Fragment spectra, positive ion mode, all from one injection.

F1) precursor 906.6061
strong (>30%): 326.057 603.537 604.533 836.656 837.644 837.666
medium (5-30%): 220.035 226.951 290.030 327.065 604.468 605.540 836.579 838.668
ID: Ion formula probably C47H89NO13P+. Eluted at 630 s.

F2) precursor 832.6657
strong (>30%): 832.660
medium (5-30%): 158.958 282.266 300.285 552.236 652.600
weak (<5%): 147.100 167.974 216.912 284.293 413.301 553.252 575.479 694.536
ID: Tentatively the lipid HexCer 44:5;O2 (C50H89NO8, [M+H]+). Confidence 0.52. Eluted at 610 s.
Annotated peaks: m/z 832.660 precursor; m/z 652.600 C44H78NO2+ (loss of C6H12O6); m/z 575.479 C33H67O7+; m/z 413.301 C27H41O3+; m/z 300.285 C18H38NO2+; m/z 284.293 C18H38NO+; m/z 147.100 C7H15O3+

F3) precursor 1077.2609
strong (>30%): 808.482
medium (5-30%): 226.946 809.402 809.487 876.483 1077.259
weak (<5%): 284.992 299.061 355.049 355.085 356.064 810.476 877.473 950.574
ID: Likely siloxane background ion. This scan alone may not settle the call. Confidence 0.93. Eluted at 647 s.

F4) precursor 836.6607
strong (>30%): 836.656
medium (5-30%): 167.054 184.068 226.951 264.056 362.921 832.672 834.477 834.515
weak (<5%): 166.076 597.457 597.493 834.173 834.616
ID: Composition C47H91NNaO9+; not identified further. This ion alone may not settle the call. Eluted at 624 s.

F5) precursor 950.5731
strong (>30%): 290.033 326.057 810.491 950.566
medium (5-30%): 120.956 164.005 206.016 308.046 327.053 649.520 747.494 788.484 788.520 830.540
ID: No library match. No formula scored well. Mass differences fit C6H10O5 to 788.520, C8H13NO5 to 747.494. Eluted at 622 s.

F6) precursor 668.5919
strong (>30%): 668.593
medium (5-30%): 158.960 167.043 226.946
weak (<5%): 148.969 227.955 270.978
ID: Likely inorganic or metal-containing ion. Confidence 0.80. Eluted at 638 s.

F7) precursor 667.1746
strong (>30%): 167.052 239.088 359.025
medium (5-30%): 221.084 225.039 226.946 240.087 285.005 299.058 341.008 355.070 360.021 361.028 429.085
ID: Likely siloxane background ion. Confidence 0.95. Eluted at 612 s.

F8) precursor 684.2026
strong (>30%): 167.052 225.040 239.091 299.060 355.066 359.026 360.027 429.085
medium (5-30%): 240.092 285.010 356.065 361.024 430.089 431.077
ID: Likely siloxane background ion. Confidence 0.95. Eluted at 612 s.

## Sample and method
Source given for the study: animalia
Instrument: maXis
Preparation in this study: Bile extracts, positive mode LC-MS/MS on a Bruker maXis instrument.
Run details: material: bile; method: positive mode LC-MS/MS, maXis
Study: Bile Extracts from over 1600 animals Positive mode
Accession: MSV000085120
